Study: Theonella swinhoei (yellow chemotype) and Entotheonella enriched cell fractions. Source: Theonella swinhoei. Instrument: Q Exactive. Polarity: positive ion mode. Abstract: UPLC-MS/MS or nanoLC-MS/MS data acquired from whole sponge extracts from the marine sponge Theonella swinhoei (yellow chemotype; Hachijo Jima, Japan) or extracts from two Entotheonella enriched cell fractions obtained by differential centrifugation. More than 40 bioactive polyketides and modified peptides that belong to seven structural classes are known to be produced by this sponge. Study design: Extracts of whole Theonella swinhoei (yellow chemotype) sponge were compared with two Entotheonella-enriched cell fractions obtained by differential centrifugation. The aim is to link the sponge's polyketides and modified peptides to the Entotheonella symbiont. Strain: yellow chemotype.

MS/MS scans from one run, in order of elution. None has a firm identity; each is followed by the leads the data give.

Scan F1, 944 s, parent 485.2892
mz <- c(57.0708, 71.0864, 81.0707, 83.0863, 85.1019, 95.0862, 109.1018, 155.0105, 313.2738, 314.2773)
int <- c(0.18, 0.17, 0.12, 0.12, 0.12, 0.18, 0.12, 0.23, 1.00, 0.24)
assignment <- c("C4H9+", "C5H11+", "C6H9+", "C6H11+", "C6H13+", "C7H11+", "C8H13+", "C3H8O5P+", "C19H37O3+", NA)
Call: A weak lead: LPG 16:0, C22H45O9P, [M+H]+. (p = 0.66)

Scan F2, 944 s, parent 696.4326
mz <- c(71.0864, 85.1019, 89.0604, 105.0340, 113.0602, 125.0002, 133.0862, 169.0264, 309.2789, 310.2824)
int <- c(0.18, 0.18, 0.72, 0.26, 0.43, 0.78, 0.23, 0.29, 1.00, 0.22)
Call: Low-mass fragments fit 113.0602 C6H9O2+, 89.0604 C4H9O2+, 85.1019 C6H13+, 71.0864 C5H11+. Often a marker: 89.0604 (polyethylene glycol unit); isomers are possible.

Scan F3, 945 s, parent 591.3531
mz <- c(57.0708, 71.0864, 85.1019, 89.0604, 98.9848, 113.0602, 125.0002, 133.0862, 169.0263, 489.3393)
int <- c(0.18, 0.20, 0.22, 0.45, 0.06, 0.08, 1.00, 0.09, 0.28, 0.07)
assignment <- c("C4H9+", "C5H11+", "C6H13+", "C4H9O2+", "H4O4P+", "C6H9O2+", "C2H6O4P+", NA, "C4H10O5P+", NA)
Call: Tentative composition C26H56O12P+. (p = 0.69).
Structure candidates for C26H55O12P [M+H]+, most likely first: CCCCCCCCCCOCCOCCOCCOCCOCCOCCOCCOCCOP(=O)(O)O (in silico) (0.17); something else (0.83)

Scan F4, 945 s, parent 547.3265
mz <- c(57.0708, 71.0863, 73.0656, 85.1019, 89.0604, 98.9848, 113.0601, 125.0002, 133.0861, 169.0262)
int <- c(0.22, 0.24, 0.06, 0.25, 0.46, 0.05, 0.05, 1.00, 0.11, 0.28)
assignment <- c("C4H9+", "C5H11+", "C4H9O+", "C6H13+", "C4H9O2+", "H4O4P+", "C6H9O2+", "C2H6O4P+", NA, "C4H10O5P+")
Call: Likely formula C24H51O11P ([M+H]+, ion C24H52O11P+). (p = 0.90).
Structure candidates for C24H51O11P [M+H]+, most likely first: CCCCCCCCCCOCCOCCOCCOCCOCCOCCOCCOP(=O)(O)O (in silico) (0.21); something else (0.79)

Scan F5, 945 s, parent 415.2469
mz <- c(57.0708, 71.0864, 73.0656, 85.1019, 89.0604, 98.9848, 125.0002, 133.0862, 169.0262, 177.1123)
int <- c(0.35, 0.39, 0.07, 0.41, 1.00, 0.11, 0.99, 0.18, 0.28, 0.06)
assignment <- c("C4H9+", "C5H11+", "C4H9O+", "C6H13+", "C4H9O2+", "H4O4P+", "C2H6O4P+", NA, "C4H10O5P+", "C8H17O4+")
Call: Likely CCCCCCCCCCOCCOCCOCCOCCOP(=O)(O)O or a close isomer (C18H39O8P, [M+H]+). (p = 0.72).
Structure candidates for C18H39O8P [M+H]+, most likely first: CCCCCCCCCCOCCOCCOCCOCCOP(=O)(O)O (0.72); something else (0.28)

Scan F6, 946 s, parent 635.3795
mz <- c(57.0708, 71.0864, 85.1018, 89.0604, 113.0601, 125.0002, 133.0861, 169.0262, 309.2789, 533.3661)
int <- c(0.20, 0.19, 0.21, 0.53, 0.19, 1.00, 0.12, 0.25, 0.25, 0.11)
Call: Low-mass fragments fit 113.0601 C6H9O2+, 89.0604 C4H9O2+, 85.1018 C6H13+, 71.0864 C5H11+, 57.0708 C4H9+. Often a marker: 89.0604 (polyethylene glycol unit); isomers are possible.

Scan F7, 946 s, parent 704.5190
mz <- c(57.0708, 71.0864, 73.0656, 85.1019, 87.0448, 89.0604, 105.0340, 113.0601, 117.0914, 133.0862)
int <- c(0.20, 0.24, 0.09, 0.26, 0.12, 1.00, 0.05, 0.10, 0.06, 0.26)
assignment <- c("C4H9+", "C5H11+", "C4H9O+", "C6H13+", "C4H7O2+", "C4H9O2+", "C7H5O+", "C6H9O2+", "C6H13O2+", NA)
Call: [M+NH4]+ of C34H70O13; a weak lead is CCCCCCCCCCOCCOCCOCCOCCOCCOCCOCCOCCOCCOCCOCCOCCO or something close to it. (p = 0.57).
Structure candidates for C34H70O13 [M+NH4]+, most likely first: CCCCCCCCCCOCCOCCOCCOCCOCCOCCOCCOCCOCCOCCOCCOCCO (0.57); something else (0.43)

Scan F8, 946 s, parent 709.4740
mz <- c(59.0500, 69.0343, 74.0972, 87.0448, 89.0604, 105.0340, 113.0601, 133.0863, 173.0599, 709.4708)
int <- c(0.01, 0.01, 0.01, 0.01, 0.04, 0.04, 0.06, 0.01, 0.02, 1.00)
assignment <- c("C3H7O+", "C4H5O+", NA, "C4H7O2+", "C4H9O2+", "C7H5O+", "C6H9O2+", NA, "C11H9O2+", "precursor")
Call: [M+Na]+ of C34H70O13; a weak lead is CCCCCCCCCCOCCOCCOCCOCCOCCOCCOCCOCCOCCOCCOCCOCCO or something close to it. Another ion of the same compound would help confirm this. (p = 0.50)

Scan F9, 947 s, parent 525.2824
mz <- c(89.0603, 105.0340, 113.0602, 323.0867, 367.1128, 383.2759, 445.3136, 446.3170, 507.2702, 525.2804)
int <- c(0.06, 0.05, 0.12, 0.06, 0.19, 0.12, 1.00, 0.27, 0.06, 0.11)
assignment <- c("C4H9O2+", "C7H5O+", "C6H9O2+", "C10H21NaO8P+", "C12H25NaO9P+", NA, "C22H46NaO7+", NA, "C22H45NaO9P+", "precursor")
Call: [M+Na]+ of C22H47O10P; a weak lead is CCCCCCCCCCOCCOCCOCCOCCOCCOCCOP(=O)(O)O or something close to it. (p = 0.64).
Structure candidates for C22H47O10P [M+Na]+, most likely first: CCCCCCCCCCOCCOCCOCCOCCOCCOCCOP(=O)(O)O (0.64); something else (0.36)

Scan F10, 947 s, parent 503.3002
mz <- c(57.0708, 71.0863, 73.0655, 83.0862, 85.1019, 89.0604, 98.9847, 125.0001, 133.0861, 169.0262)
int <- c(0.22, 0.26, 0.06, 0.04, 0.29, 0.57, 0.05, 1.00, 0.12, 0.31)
assignment <- c("C4H9+", "C5H11+", "C4H9O+", NA, "C6H13+", "C4H9O2+", "H4O4P+", "C2H6O4P+", NA, "C4H10O5P+")
Call: [M+H]+ of C22H47O10P; a weak lead is CCCCCCCCCCOCCOCCOCCOCCOCCOCCOP(=O)(O)O or something close to it. (p = 0.58).
Structure candidates for C22H47O10P [M+H]+, most likely first: CCCCCCCCCCOCCOCCOCCOCCOCCOCCOP(=O)(O)O (0.58); something else (0.42)

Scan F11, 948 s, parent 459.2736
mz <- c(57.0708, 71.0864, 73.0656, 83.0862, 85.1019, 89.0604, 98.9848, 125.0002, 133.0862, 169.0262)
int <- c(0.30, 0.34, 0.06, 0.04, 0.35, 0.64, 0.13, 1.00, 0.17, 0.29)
assignment <- c("C4H9+", "C5H11+", "C4H9O+", "C6H11+", "C6H13+", "C4H9O2+", "H4O4P+", "C2H6O4P+", NA, "C4H10O5P+")
Call: Tentative composition C20H44O9P+. (p = 0.83)

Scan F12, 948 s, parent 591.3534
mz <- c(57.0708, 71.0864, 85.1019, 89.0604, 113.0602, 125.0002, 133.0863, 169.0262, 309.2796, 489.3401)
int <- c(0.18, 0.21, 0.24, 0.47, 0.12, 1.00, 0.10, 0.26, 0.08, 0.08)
assignment <- c("C4H9+", "C5H11+", "C6H13+", "C4H9O2+", "C6H9O2+", "C2H6O4P+", NA, "C4H10O5P+", "C20H37O2+", NA)
Call: Tentative composition C26H56O12P+. (p = 0.69).
Structure candidates for C26H55O12P [M+H]+, most likely first: CCCCCCCCCCOCCOCCOCCOCCOCCOCCOCCOCCOP(=O)(O)O (in silico) (0.17); something else (0.83)

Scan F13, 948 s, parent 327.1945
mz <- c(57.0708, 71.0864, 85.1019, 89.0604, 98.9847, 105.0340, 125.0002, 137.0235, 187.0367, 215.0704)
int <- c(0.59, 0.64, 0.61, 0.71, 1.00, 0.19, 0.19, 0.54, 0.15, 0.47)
assignment <- c("C4H9+", "C5H11+", "C6H13+", "C4H9O2+", "H4O4P+", "C7H5O+", "C2H6O4P+", NA, "C4H12O6P+", NA)
Call: Likely 2-(2-decoxyethoxy)ethyl dihydrogen phosphate, CCCCCCCCCCOCCOCCOP(=O)(O)O or a close isomer (C14H31O6P, [M+H]+). (p = 0.70).
Structure candidates for C14H31O6P [M+H]+, most likely first: 2-(2-decoxyethoxy)ethyl dihydrogen phosphate, CCCCCCCCCCOCCOCCOP(=O)(O)O (0.70); something else (0.30)

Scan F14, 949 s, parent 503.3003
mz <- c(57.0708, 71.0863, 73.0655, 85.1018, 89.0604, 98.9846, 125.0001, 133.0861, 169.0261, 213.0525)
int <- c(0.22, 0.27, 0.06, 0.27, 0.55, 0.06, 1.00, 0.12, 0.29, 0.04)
assignment <- c("C4H9+", "C5H11+", "C4H9O+", "C6H13+", "C4H9O2+", "H4O4P+", "C2H6O4P+", NA, "C4H10O5P+", "C6H14O6P+")
Call: [M+H]+ of C22H47O10P; a weak lead is CCCCCCCCCCOCCOCCOCCOCCOCCOCCOP(=O)(O)O or something close to it. (p = 0.58).
Structure candidates for C22H47O10P [M+H]+, most likely first: CCCCCCCCCCOCCOCCOCCOCCOCCOCCOP(=O)(O)O (0.58); something else (0.42)

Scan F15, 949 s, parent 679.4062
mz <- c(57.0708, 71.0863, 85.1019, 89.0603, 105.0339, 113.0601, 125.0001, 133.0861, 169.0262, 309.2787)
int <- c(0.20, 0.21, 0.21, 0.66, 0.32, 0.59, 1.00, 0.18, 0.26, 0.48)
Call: Low-mass fragments fit 113.0601 C6H9O2+, 89.0603 C4H9O2+, 85.1019 C6H13+, 71.0863 C5H11+, 57.0708 C4H9+. Often a marker: 89.0603 (polyethylene glycol unit); isomers are possible.

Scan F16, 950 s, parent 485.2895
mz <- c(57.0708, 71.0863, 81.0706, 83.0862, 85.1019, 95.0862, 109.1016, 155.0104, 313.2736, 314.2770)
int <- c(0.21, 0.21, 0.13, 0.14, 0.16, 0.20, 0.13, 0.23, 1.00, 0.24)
assignment <- c("C4H9+", "C5H11+", "C6H9+", "C6H11+", "C6H13+", "C7H11+", "C8H13+", "C3H8O5P+", "C19H37O3+", NA)
Call: A weak lead: LPG 16:0, C22H45O9P, [M+H]+. (p = 0.66)

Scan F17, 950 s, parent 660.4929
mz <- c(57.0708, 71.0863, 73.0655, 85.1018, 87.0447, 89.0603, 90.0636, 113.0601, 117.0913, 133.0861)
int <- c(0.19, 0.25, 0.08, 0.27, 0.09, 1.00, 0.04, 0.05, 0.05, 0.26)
assignment <- c("C4H9+", "C5H11+", "C4H9O+", "C6H13+", "C4H7O2+", "C4H9O2+", NA, "C6H9O2+", "C6H13O2+", NA)
Call: [M+NH4]+ of C32H66O12; a weak lead is CCCCCCCCCCOCCOCCOCCOCCOCCOCCOCCOCCOCCOCCOCCO or something close to it. (p = 0.60).
Structure candidates for C32H66O12 [M+NH4]+, most likely first: CCCCCCCCCCOCCOCCOCCOCCOCCOCCOCCOCCOCCOCCOCCO (0.60); something else (0.40)

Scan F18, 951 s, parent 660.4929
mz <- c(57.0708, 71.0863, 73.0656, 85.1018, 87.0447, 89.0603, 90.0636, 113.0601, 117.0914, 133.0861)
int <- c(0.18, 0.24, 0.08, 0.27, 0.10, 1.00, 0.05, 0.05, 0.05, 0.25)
assignment <- c("C4H9+", "C5H11+", "C4H9O+", "C6H13+", "C4H7O2+", "C4H9O2+", NA, "C6H9O2+", "C6H13O2+", NA)
Call: [M+NH4]+ of C32H66O12; a weak lead is CCCCCCCCCCOCCOCCOCCOCCOCCOCCOCCOCCOCCOCCOCCO or something close to it. Class: Organooxygen compounds. (p = 0.61).
Structure candidates for C32H66O12 [M+NH4]+, most likely first: CCCCCCCCCCOCCOCCOCCOCCOCCOCCOCCOCCOCCOCCOCCO (0.61); something else (0.39)

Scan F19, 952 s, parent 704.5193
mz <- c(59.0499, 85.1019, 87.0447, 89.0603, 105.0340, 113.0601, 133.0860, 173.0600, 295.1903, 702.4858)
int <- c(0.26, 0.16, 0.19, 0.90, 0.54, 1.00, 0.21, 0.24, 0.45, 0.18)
assignment <- c("C3H7O+", "C6H13+", "C4H7O2+", NA, "C7H5O+", "C6H9O2+", NA, "C11H9O2+", "C17H27O4+", NA)
Call: Composition C38H75NO8P+; not identified further. This scan alone may not settle the call. (p = 0.91)

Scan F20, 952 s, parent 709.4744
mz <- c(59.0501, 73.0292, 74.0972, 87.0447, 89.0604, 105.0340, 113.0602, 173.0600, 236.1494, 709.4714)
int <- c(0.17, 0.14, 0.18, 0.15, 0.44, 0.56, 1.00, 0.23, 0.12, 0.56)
assignment <- c("C3H7O+", "C3H5O2+", NA, "C4H7O2+", "C4H9O2+", "C7H5O+", "C6H9O2+", "C11H9O2+", NA, "precursor")
Call: Tentative composition C34H70NaO13+. Another ion of the same compound would help confirm this. (p = 0.58)

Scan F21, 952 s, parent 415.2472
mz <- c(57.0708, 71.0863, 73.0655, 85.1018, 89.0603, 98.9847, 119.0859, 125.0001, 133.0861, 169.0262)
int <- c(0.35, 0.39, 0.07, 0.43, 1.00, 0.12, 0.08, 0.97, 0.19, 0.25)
assignment <- c("C4H9+", "C5H11+", "C4H9O+", "C6H13+", "C4H9O2+", "H4O4P+", "C9H11+", "C2H6O4P+", NA, "C4H10O5P+")
Call: Likely CCCCCCCCCCOCCOCCOCCOCCOP(=O)(O)O or a close isomer (C18H39O8P, [M+H]+). (p = 0.72).
Structure candidates for C18H39O8P [M+H]+, most likely first: CCCCCCCCCCOCCOCCOCCOCCOP(=O)(O)O (0.72); something else (0.28)

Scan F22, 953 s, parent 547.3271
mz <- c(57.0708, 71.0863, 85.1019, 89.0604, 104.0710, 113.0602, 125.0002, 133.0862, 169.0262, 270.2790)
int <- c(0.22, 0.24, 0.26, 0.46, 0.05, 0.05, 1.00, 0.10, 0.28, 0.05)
assignment <- c("C4H9+", "C5H11+", "C6H13+", "C4H9O2+", NA, "C6H9O2+", "C2H6O4P+", NA, "C4H10O5P+", NA)
Call: Likely formula C24H51O11P ([M+H]+, ion C24H52O11P+). (p = 0.89).
Structure candidates for C24H51O11P [M+H]+, most likely first: CCCCCCCCCCOCCOCCOCCOCCOCCOCCOCCOP(=O)(O)O (in silico) (0.21); something else (0.79)

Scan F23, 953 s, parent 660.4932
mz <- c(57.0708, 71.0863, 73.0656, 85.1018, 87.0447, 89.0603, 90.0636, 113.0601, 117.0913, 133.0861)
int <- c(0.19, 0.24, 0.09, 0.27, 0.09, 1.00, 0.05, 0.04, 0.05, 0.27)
assignment <- c("C4H9+", "C5H11+", "C4H9O+", "C6H13+", "C4H7O2+", "C4H9O2+", NA, "C6H9O2+", "C6H13O2+", NA)
Call: [M+NH4]+ of C32H66O12; a weak lead is CCCCCCCCCCOCCOCCOCCOCCOCCOCCOCCOCCOCCOCCOCCO or something close to it. (p = 0.60).
Structure candidates for C32H66O12 [M+NH4]+, most likely first: CCCCCCCCCCOCCOCCOCCOCCOCCOCCOCCOCCOCCOCCOCCO (0.60); something else (0.40)

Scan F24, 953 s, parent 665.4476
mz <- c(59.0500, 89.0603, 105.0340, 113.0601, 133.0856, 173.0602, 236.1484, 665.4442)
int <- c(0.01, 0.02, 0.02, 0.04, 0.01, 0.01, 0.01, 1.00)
assignment <- c("C3H7O+", "C4H9O2+", "C7H5O+", "C6H9O2+", NA, "C11H9O2+", NA, "precursor")
Call: Likely formula C32H66O12 ([M+Na]+, ion C32H66NaO12+). Another ion of the same compound would help confirm this. (p = 0.87)

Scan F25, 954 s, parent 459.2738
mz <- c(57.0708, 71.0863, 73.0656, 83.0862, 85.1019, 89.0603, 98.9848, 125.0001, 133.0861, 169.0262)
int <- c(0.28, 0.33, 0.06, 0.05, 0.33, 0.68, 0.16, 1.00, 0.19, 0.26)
assignment <- c("C4H9+", "C5H11+", "C4H9O+", "C6H11+", "C6H13+", "C4H9O2+", "H4O4P+", "C2H6O4P+", NA, "C4H10O5P+")
Call: Tentative composition C20H44O9P+. (p = 0.83)

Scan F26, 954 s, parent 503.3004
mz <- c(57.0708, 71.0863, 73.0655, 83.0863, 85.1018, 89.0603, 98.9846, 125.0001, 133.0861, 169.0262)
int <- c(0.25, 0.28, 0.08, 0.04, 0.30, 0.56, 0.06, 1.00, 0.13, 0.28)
assignment <- c("C4H9+", "C5H11+", "C4H9O+", "C6H11+", "C6H13+", "C4H9O2+", "H4O4P+", "C2H6O4P+", NA, "C4H10O5P+")
Call: [M+H]+ of C22H47O10P; a weak lead is CCCCCCCCCCOCCOCCOCCOCCOCCOCCOP(=O)(O)O or something close to it. (p = 0.58).
Structure candidates for C22H47O10P [M+H]+, most likely first: CCCCCCCCCCOCCOCCOCCOCCOCCOCCOP(=O)(O)O (0.58); something else (0.42)

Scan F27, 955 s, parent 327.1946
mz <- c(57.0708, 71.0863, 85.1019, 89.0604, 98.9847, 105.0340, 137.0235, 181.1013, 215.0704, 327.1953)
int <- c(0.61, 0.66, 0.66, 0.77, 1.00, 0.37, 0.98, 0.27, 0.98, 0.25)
assignment <- c("C4H9+", "C5H11+", "C6H13+", "C4H9O2+", "H4O4P+", "C7H5O+", NA, NA, NA, "precursor")
Call: [M+H]+ of C14H31O6P; a weak lead is 2-(2-decoxyethoxy)ethyl dihydrogen phosphate, CCCCCCCCCCOCCOCCOP(=O)(O)O or something close to it. This scan alone may not settle the call. (p = 0.60).
Structure candidates for C14H31O6P [M+H]+, most likely first: 2-(2-decoxyethoxy)ethyl dihydrogen phosphate, CCCCCCCCCCOCCOCCOP(=O)(O)O (0.60); something else (0.40)

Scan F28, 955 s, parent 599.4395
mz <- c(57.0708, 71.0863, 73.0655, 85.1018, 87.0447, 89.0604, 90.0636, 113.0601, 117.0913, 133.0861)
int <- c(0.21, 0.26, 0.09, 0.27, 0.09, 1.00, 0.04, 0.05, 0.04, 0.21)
assignment <- c("C4H9+", "C5H11+", "C4H9O+", "C6H13+", "C4H7O2+", "C4H9O2+", NA, "C6H9O2+", "C6H13O2+", NA)
Call: [M+H]+ of C30H62O11; a weak lead is CCCCCCCCCCOCCOCCOCCOCCOCCOCCOCCOCCOCCOCCO or something close to it. (p = 0.60).
Structure candidates for C30H62O11 [M+H]+, most likely first: CCCCCCCCCCOCCOCCOCCOCCOCCOCCOCCOCCOCCOCCO (0.60); CCCCCCC(CCC)OCCOCCOCCOCCOCCOCCOCCOCCOCCOCCO (0.03); something else (0.37)

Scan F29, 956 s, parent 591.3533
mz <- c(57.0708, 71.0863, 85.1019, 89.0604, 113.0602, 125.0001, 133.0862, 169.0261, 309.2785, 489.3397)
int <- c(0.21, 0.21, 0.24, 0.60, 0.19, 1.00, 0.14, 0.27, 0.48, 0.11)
assignment <- c("C4H9+", "C5H11+", "C6H13+", "C4H9O2+", "C6H9O2+", "C2H6O4P+", NA, "C4H10O5P+", "C20H37O2+", NA)
Call: Tentative composition C26H56O12P+. (p = 0.69).
Structure candidates for C26H55O12P [M+H]+, most likely first: CCCCCCCCCCOCCOCCOCCOCCOCCOCCOCCOCCOP(=O)(O)O (in silico) (0.17); something else (0.83)

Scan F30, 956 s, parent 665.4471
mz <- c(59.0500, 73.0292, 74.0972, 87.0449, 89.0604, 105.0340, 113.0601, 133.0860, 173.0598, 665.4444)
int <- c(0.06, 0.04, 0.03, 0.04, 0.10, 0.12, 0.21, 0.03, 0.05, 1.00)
assignment <- c("C3H7O+", "C3H5O2+", NA, "C4H7O2+", "C4H9O2+", "C7H5O+", "C6H9O2+", NA, "C11H9O2+", "precursor")
Call: [M+Na]+ of C32H66O12; a weak lead is CCCCCCCCCCOCCOCCOCCOCCOCCOCCOCCOCCOCCOCCOCCO or something close to it. Class: Organooxygen compounds. Another ion of the same compound would help confirm this. (p = 0.56)
